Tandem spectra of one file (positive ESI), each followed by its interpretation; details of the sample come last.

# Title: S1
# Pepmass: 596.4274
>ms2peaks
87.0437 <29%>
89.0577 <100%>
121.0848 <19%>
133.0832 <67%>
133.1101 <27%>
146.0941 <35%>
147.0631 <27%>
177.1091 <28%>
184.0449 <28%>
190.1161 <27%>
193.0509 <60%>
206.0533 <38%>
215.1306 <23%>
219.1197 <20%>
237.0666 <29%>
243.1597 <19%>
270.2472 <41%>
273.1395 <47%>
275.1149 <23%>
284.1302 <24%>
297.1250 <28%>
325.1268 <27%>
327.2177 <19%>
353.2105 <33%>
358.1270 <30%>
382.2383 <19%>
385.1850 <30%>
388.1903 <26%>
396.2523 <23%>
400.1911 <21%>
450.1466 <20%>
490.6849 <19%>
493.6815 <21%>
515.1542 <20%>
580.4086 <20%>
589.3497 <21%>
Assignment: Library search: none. No formula scored well. Small ions: 121.0848 C5H13O3+, 89.0577 C4H9O2+, 87.0437 C4H7O2+. Elutes at 4.8 min.

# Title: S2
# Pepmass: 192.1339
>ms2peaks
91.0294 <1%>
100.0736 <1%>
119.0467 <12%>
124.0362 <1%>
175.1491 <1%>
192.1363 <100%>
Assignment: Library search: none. Formula candidates: C7H18N3O3+ 0.35. Elutes at 4.2 min.

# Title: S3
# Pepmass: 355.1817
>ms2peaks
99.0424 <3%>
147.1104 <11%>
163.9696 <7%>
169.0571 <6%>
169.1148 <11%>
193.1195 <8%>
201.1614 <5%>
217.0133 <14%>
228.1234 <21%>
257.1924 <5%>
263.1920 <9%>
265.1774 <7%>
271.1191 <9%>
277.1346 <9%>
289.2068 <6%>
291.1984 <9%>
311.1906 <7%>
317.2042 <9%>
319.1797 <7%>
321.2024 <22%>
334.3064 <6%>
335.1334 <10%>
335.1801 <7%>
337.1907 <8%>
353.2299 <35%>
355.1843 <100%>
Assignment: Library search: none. No formula scored well. Neutral losses: CO2 to 311.1906, C6H6 to 277.1346. Elutes at 4.4 min.

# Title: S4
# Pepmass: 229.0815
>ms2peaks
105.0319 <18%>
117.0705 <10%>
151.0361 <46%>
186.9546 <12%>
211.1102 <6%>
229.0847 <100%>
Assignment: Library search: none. Formula candidates: C9H13N2O5+ 0.62. If right, neutral C9H12N2O5, [M+H]+. Under C9H13N2O5+: peaks explained: 151.0361 C3H7N2O5+, 105.0319 C7H5O+. Neutral losses: C6H6 to 151.0361. Elutes at 5.5 min.

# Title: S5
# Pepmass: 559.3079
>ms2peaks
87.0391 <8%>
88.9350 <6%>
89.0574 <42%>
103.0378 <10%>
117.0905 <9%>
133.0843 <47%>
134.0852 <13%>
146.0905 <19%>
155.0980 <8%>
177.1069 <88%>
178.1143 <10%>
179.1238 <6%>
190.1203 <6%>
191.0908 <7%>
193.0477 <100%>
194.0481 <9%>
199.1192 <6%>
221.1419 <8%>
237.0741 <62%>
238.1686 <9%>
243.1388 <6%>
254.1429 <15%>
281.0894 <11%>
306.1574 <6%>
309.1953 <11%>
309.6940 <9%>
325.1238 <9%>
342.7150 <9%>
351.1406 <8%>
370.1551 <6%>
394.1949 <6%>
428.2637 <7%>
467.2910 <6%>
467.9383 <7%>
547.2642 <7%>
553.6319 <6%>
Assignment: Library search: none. No formula scored well. Small ions: 146.0905 C5H12N3O2+, 103.0378 C4H7O3+. Elutes at 4.2 min.

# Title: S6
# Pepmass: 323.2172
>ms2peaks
113.0922 <4%>
131.0874 <5%>
141.0862 <2%>
157.1003 <4%> C12H13+
161.8602 <2%>
169.1221 <4%> C10H17O2+
173.1300 <73%>
174.1330 <5%>
182.0915 <3%>
185.0775 <3%>
185.1288 <4%>
190.1161 <3%>
201.1284 <3%>
203.1402 <6%>
208.1353 <3%>
209.1177 <2%>
213.1308 <3%>
215.1777 <3%>
219.1315 <3%>
221.1663 <2%>
225.1408 <3%>
241.1924 <10%> C18H25+
242.1988 <5%>
243.1845 <3%>
259.2032 <91%> C18H27O+
260.2071 <22%>
275.1788 <2%>
275.2245 <3%>
277.2201 <9%>
278.2236 <4%>
287.2024 <15%> C19H27O2+
288.2000 <3%>
304.2099 <3%>
305.2078 <34%> C19H29O3+
306.2023 <3%>
323.2211 <100%> C19H31O4+ (precursor)
Assignment: The ion is C19H31O4+. This scan alone may not settle the call. Confidence 0.93. Elutes at 4.8 min.

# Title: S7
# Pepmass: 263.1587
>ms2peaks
95.0846 <10%>
121.1004 <7%>
175.0724 <6%> C9H12NaO2+
175.1104 <7%>
184.1190 <10%>
199.0705 <6%>
199.1490 <37%>
217.1577 <71%> C13H22NaO+
245.1779 <3%>
245.9284 <3%>
263.1612 <100%> C14H24NaO3+ (precursor)
Assignment: Best ion formula, uncertain: C14H24NaO3+. Confidence 0.63. Elutes at 4.1 min.

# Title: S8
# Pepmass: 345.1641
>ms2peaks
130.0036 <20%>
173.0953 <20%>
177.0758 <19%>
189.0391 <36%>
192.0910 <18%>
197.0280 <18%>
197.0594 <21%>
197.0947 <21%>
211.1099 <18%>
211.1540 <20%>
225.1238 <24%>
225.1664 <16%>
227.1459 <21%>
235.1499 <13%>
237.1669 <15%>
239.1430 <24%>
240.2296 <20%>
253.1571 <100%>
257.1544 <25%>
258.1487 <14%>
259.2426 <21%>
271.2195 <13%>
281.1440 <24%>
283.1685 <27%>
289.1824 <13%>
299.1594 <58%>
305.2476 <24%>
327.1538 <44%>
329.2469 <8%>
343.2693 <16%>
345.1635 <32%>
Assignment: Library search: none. No formula scored well. Neutral losses: H2O to 327.1538, CH2O2 to 299.1594. Elutes at 5.6 min.

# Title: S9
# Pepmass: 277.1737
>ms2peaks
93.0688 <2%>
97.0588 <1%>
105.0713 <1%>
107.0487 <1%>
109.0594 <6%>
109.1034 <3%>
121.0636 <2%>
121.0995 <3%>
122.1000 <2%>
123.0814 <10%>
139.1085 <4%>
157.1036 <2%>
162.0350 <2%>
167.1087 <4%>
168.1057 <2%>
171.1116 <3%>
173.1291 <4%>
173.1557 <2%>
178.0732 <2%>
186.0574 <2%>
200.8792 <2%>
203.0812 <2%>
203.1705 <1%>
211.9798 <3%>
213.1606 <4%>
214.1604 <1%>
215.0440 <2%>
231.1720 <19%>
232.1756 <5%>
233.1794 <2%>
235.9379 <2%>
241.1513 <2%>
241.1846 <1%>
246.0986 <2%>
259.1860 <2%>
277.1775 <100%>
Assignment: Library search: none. Formula candidates: C12H25N2O5+ 0.39. Elutes at 4.3 min.

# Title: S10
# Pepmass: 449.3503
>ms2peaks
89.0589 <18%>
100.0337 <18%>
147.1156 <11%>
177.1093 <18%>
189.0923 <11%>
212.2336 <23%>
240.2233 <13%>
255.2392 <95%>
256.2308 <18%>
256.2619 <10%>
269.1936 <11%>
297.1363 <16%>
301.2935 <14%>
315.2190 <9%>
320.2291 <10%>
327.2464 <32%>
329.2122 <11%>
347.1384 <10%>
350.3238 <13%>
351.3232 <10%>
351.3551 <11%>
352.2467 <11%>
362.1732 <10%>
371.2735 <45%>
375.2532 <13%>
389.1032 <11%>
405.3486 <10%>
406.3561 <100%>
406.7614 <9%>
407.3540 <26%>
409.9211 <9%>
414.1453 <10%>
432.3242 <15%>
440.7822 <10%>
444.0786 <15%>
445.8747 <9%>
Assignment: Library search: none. No formula scored well. Neutral losses: NH3 to 432.3242. Small ions: 89.0589 C4H9O2+. Elutes at 5.8 min.

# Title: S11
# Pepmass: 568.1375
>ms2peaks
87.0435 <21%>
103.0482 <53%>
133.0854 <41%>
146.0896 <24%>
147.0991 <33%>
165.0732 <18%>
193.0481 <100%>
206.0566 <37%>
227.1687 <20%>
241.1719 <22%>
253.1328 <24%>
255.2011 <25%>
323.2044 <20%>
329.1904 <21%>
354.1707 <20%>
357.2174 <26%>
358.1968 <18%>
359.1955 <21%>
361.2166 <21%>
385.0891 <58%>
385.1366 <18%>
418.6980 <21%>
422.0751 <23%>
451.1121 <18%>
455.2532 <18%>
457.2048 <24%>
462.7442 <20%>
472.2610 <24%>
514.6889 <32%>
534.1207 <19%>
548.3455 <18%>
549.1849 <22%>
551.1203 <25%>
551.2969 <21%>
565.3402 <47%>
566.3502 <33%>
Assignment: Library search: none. No formula scored well. Neutral losses: C6H10O4 to 422.0751. Small ions: 103.0482 C3H7N2O2+, 87.0435 C4H7O2+. Elutes at 5.1 min.

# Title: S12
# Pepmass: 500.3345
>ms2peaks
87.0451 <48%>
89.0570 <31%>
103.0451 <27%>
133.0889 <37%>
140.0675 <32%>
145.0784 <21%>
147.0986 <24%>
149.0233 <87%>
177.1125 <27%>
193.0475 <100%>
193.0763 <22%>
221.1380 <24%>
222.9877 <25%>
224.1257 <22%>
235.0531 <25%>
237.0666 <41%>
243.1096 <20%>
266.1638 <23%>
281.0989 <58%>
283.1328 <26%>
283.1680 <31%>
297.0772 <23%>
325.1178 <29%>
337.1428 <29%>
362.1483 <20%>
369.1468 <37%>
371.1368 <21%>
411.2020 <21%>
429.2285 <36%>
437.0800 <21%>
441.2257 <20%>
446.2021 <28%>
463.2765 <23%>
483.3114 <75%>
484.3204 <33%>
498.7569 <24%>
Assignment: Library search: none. No formula scored well. Neutral losses: NH3 to 483.3114. Small ions: 87.0451 C4H7O2+. Elutes at 4.2 min.

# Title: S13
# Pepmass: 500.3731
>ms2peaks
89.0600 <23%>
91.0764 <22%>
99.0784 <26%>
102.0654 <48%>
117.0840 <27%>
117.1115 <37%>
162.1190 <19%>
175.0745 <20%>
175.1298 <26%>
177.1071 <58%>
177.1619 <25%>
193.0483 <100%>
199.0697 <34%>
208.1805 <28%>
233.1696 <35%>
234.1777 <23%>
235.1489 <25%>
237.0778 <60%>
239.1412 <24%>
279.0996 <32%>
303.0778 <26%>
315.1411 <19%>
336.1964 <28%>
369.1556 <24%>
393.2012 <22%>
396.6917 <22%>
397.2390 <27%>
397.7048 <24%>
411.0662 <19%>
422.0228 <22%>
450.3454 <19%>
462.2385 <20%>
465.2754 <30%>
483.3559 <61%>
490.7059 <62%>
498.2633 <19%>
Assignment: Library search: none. No formula scored well. Small ions: 117.1115 C4H13N4+, 91.0764 C4H11O2+, 89.0600 C4H9O2+. Elutes at 4.4 min.

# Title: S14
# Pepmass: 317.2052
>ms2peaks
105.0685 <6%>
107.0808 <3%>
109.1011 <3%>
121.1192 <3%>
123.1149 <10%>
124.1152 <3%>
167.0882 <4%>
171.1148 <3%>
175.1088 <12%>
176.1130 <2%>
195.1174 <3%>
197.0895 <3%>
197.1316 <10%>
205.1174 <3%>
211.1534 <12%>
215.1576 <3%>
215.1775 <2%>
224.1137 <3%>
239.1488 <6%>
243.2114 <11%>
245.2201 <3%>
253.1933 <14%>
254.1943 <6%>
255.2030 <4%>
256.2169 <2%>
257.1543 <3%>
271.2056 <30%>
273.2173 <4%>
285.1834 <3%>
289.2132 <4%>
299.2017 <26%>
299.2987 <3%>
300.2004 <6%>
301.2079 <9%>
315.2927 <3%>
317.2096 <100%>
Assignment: Best ion formula, uncertain: C15H29N2O5+. This spectrum alone may not be enough to confirm it. Elutes at 4.5 min.

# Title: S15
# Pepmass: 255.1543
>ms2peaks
109.0975 <24%>
128.1492 <9%>
129.0923 <17%> C7H13O2+
149.1295 <13%>
151.1097 <11%>
153.8223 <5%>
165.1272 <15%> C11H17O+
167.1428 <11%> C11H19O+
194.0757 <8%>
195.1345 <100%> C10H20NaO2+
204.9788 <10%>
219.1798 <5%>
247.1600 <7%>
255.1557 <85%> C12H24NaO4+ (precursor)
Assignment: Best ion formula, uncertain: C12H24NaO4+. Confidence 0.65. Elutes at 4.5 min.

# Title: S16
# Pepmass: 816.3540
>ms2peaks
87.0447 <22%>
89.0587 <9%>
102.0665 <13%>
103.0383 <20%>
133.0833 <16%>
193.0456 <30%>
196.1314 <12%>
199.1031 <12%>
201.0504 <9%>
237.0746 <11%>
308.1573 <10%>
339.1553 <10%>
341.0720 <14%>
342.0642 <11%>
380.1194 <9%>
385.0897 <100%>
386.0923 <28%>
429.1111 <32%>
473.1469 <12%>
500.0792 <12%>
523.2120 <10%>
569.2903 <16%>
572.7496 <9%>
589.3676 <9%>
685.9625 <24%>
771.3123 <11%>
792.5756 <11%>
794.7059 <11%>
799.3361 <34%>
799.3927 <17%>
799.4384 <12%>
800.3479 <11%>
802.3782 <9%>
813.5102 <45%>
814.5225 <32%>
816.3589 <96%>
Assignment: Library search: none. No formula scored well. Small ions: 103.0383 C4H7O3+, 89.0587 C4H9O2+, 87.0447 C4H7O2+. Elutes at 4.5 min.

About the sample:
Organism or sample type: Homo sapiens
Instrument: maXis
Preparation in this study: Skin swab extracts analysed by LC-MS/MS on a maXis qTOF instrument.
Sample metadata: material: skin swab extract
Study: skin swabs
